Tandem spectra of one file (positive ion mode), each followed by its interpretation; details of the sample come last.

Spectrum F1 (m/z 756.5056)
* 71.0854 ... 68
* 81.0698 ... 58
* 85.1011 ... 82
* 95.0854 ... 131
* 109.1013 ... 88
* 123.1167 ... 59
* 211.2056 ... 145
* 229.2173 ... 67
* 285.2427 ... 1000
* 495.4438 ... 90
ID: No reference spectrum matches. No confident formula. Small ions: 123.1167 C9H15+, 109.1013 C8H13+, 95.0854 C7H11+, 85.1011 C6H13+, 81.0698 C6H9+, 71.0854 C5H11+. Observed at 24.0 min.

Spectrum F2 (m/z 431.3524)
* 151.0755 ... 266 <C9H11O2+>
* 165.0550 ... 138 <C9H9O3+>
* 165.0908 ... 97 <C10H13O2+>
* 167.0705 ... 1000 <C9H11O3+>
* 177.0909 ... 76 <C11H13O2+>
* 179.0705 ... 80 <C10H11O3+>
* 189.0912 ... 113 <C12H13O2+>
* 193.0862 ... 162 <C11H13O3+>
* 203.1066 ... 97 <C13H15O2+>
* 207.1017 ... 154 <C12H15O3+>
ID: Ion C28H47O3+, likely [M+H]+ of C28H46O3; structure open. Confidence 0.75. Observed at 23.4 min.
Structure candidates for C28H46O3 [M+H]+, most likely first: 0.25 CC(=CCC1=C(O)C(C)=C(C)C(=O)C1=O)CCCC(C)CCCC(C)CCCC(C)C; 0.19 CC1=C(C)C2=C(CCC(C)(CCCC(C)CCCC(C)CCCC(C)C)O2)C(=O)C1=O; 0.03 2-hexadecyl-2,7,8-trimethyl-3,4-dihydrochromene-5,6-dione, CCCCCCCCCCCCCCCCC1(C)CCC2=C(O1)C(C)=C(C)C(=O)C2=O; 0.53 something else

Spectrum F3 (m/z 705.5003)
* 57.0696 ... 42 <C4H9+>
* 71.0853 ... 152 <C5H11+>
* 85.1009 ... 96 <C6H13+>
* 327.0779 ... 1000 <C18H16O4P+>
* 453.2185 ... 405 <C27H34O4P+>
* 579.3823 ... 92
ID: Tentative composition C45H70O4P+. Confidence 0.67. Observed at 23.8 min.
Structure candidates for C45H69O4P [M+H]+, most likely first: 0.09 tris(2-nonylphenyl) phosphate, CCCCCCCCCc1ccccc1OP(=O)(Oc1ccccc1CCCCCCCCC)Oc1ccccc1CCCCCCCCC; 0.07 tris[2-(7-methyloctyl)phenyl] phosphate, CC(C)CCCCCCc1ccccc1OP(=O)(Oc1ccccc1CCCCCCC(C)C)Oc1ccccc1CCCCCCC(C)C; 0.07 tris(4-nonylphenyl) phosphate, CCCCCCCCCc1ccc(OP(=O)(Oc2ccc(CCCCCCCCC)cc2)Oc2ccc(CCCCCCCCC)cc2)cc1; 0.04 CCCCCCC(C)(C)c1ccc(OP(=O)(Oc2ccc(C(C)(C)CCCCCC)cc2)Oc2ccc(C(C)(C)CCCCCC)cc2)cc1 (in silico); 0.73 something else

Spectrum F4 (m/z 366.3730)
* 69.0697 ... 485 <C5H9+>
* 83.0853 ... 963 <C6H11+>
* 95.0852 ... 482 <C7H11+>
* 97.1009 ... 1000 <C7H13+>
* 109.1013 ... 552 <C8H13+>
* 111.1168 ... 664 <C8H15+>
* 114.0913 ... 571 <C6H12NO+>
* 135.1168 ... 646 <C10H15+>
* 149.1324 ... 543 <C11H17+>
* 366.3725 ... 546 <precursor>
ID: Tentatively the lipid FA 24:1 amide (C24H47NO, [M+H]+). Confidence 0.61. Observed at 23.0 min.

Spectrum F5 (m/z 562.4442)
* 51.0384 ... 71
* 70.0692 ... 57
* 75.0530 ... 64
* 148.1221 ... 59
* 200.8256 ... 75
* 320.2222 ... 121
* 334.2359 ... 1000 <C18H33NNaO3+>
* 348.2508 ... 357 <C19H35NNaO3+>
* 367.0284 ... 68
* 375.1860 ... 75
ID: Ion C32H61NNaO5+, likely [M+Na]+ of C32H61NO5; structure open. A better scan would help confirm this. Confidence 0.89. Observed at 23.7 min.
Structure candidates for C32H61NO5 [M+Na]+, most likely first: 0.10 2-(8-pentadecanoyloxypentadecanoylamino)acetic acid, CCCCCCCCCCCCCCC(=O)OC(CCCCCCC)CCCCCCC(=O)NCC(=O)O; 0.06 2-(8-tetradecanoyloxyhexadecanoylamino)acetic acid, CCCCCCCCCCCCCC(=O)OC(CCCCCCCC)CCCCCCC(=O)NCC(=O)O; 0.05 CC(C)CCCCCCCCCCCC(=O)OC(CCCCCCCCCC(C)C)CC(=O)NCC(=O)O; 0.04 CC(C)CCCCCCCCCCCC(CC(=O)NCC(=O)O)OC(=O)CCCCCCCCCC(C)C (in silico); 0.03 CCCCCCCCCCCCCC(=O)OC(CCCCCCCCCCCCC)CC(=O)NCC(=O)O (in silico); 0.72 something else

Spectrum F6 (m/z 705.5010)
* 71.0854 ... 116 <C5H11+>
* 85.1010 ... 75 <C6H13+>
* 327.0782 ... 1000 <C18H16O4P+>
* 453.2192 ... 441 <C27H34O4P+>
* 579.3820 ... 95
ID: Tentative composition C45H70O4P+. Confidence 0.67. Observed at 23.3 min.
Structure candidates for C45H69O4P [M+H]+, most likely first: 0.09 tris(2-nonylphenyl) phosphate, CCCCCCCCCc1ccccc1OP(=O)(Oc1ccccc1CCCCCCCCC)Oc1ccccc1CCCCCCCCC; 0.07 tris[2-(7-methyloctyl)phenyl] phosphate, CC(C)CCCCCCc1ccccc1OP(=O)(Oc1ccccc1CCCCCCC(C)C)Oc1ccccc1CCCCCCC(C)C; 0.07 tris(4-nonylphenyl) phosphate, CCCCCCCCCc1ccc(OP(=O)(Oc2ccc(CCCCCCCCC)cc2)Oc2ccc(CCCCCCCCC)cc2)cc1; 0.04 CCCCCCC(C)(C)c1ccc(OP(=O)(Oc2ccc(C(C)(C)CCCCCC)cc2)Oc2ccc(C(C)(C)CCCCCC)cc2)cc1 (in silico); 0.73 something else

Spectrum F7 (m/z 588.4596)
* 348.2144 ... 41 <C18H31NNaO4+>
* 348.2505 ... 1000 <C19H35NNaO3+>
* 533.4766 ... 41
ID: Ion C34H63NNaO5+, likely [M+Na]+ of C34H63NO5; structure open. A better scan would help confirm this. Confidence 0.92. Observed at 24.0 min.
Structure candidates for C34H63NO5 [M+Na]+, most likely first: 0.28 CC(C)CCCCCCCC=CCCC(=O)OC(CCCCCCCCCCCC(C)C)CC(=O)NCC(=O)O; 0.13 CCCCCC=CCCCCCCCC(=O)OC(CCCCCCCC)CCCCCCCC(=O)NCC(=O)O; 0.03 2-[9-[(Z)-tetradec-9-enoyl]oxyoctadecanoylamino]acetic acid, CCCCC=CCCCCCCCC(=O)OC(CCCCCCCCC)CCCCCCCC(=O)NCC(=O)O; 0.56 something else

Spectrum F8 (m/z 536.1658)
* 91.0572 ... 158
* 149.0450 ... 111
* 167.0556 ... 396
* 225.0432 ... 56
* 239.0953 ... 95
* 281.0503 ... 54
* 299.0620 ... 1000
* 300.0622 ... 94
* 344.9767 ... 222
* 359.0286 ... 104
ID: Reads as siloxane background ion. Confidence 0.95. Observed at 24.1 min.

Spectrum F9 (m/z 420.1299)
* 152.0166 ... 102 <C7H6NOS+>
* 284.1100 ... 56 <C17H18NOS+ (loss of C4H8O3S)>
* 338.1569 ... 96 <C21H24NOS+ (loss of H2O3S)>
* 340.1729 ... 103 <C21H26NOS+ (loss of SO3)>
* 364.0662 ... 59 <C17H18NO4S2+ (loss of C4H8)>
* 402.0503 ... 45
* 402.0752 ... 51
* 402.1189 ... 1000 <C21H24NO3S2+ (loss of H2O)>
* 420.1301 ... 467 <precursor>
ID: Ion C21H26NO4S2+, likely [M+H]+ of C21H25NO4S2; structure open. Confidence 0.77. Observed at 23.5 min.

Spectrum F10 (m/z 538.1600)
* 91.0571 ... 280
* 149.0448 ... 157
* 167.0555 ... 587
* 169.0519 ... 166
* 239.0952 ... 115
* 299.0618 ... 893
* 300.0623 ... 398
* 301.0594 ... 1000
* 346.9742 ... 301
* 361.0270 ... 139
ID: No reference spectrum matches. No confident formula. Small ions: 149.0448 C5H9O5+. Observed at 24.1 min.

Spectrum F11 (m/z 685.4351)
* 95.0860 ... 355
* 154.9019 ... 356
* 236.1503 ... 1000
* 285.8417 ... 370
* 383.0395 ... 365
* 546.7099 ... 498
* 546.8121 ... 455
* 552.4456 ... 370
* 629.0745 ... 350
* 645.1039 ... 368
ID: Ion formula C42H63NaO4P+; adduct and structure open. This ion alone may not settle the call. Observed at 23.0 min.

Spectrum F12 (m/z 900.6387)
* 203.0526 ... 41 <C6H12NaO6+>
* 361.1118 ... 141 <C15H21O10+>
* 379.1211 ... 1000 <C13H24NaO11+>
* 380.1241 ... 95
* 724.6076 ... 126
* 725.6097 ... 52
ID: Probably Hex2Cer 35:0;O2, C47H91NO13, as [M+Na]+. This ion alone may not settle the call. Confidence 0.77. Observed at 22.9 min.

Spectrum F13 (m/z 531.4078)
* 57.0697 ... 93 <C4H9+>
* 71.0854 ... 145 <C5H11+>
* 73.0282 ... 138 <C3H5O2+>
* 77.0054 ... 67 <C2H5OS+>
* 85.1010 ... 115 <C6H13+>
* 105.0004 ... 1000 <C3H5O2S+>
* 123.0110 ... 66 <C3H7O3S+>
ID: [M+H]+ of C30H58O5S; probably CCCCCCCCCCCCOC(=O)CCSCCC(=O)OCCCCCCC(O)CCCCC or a near isomer. Likely class: Carboxylic acids and derivatives. Confidence 0.86. Observed at 23.2 min.
Structure candidates for C30H58O5S [M+H]+, most likely first: 0.30 Didodecyl 3,3'-sulphinylbispropionate, CCCCCCCCCCCCOC(=O)CC[S+]([O-])CCC(=O)OCCCCCCCCCCCC; 0.05 CCCCCCCCCCCCOC(=O)CCSCCC(=O)OCCCCCCC(O)CCCCC; 0.04 CCCCCCCCCCCCOC(=O)CCSCC(O)C(=O)OCCCCCCCCCCCC; 0.03 CC(C)CCCCCCCCCOC(=O)CC[S+]([O-])CCC(=O)OCCCCCCCCCC(C)C (in silico); 0.03 CCCCCCCCCCCCOC(=O)CCSCCC(=O)OCCCCCCCCCCCCO (in silico); 0.55 something else

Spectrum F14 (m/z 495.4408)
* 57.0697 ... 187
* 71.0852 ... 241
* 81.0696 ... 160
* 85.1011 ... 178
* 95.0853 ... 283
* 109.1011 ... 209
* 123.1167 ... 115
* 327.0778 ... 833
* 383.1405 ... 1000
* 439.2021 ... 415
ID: Ion formula C31H59O4+; adduct and structure open. A better scan would help confirm this. Much of the strong signal is not assigned to this ion. Observed at 23.0 min.

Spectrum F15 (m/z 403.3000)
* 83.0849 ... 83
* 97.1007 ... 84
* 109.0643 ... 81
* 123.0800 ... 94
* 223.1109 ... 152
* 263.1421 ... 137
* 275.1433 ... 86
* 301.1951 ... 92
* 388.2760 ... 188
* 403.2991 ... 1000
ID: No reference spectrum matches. Ranked ion formulas (unconfirmed): C29H39O+ (69% of fragment height). Assuming C29H39O+: fragment formulas: 301.1951 C23H25+, 275.1433 C20H19O+, 263.1421 C19H19O+, 223.1109 C16H15O+, 123.0800 C8H11O+, 109.0643 C7H9O+, 97.1007 C7H13+, 83.0849 C6H11+. Observed at 22.6 min.

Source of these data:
Source given for the study: environmental samples
Instrument: Q Exactive
Preparation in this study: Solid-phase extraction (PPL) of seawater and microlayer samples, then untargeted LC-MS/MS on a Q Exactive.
Material: total organic matter
Setting: seaspray mesocosm
Extract: solid-phase extraction (PPL)
Dataset: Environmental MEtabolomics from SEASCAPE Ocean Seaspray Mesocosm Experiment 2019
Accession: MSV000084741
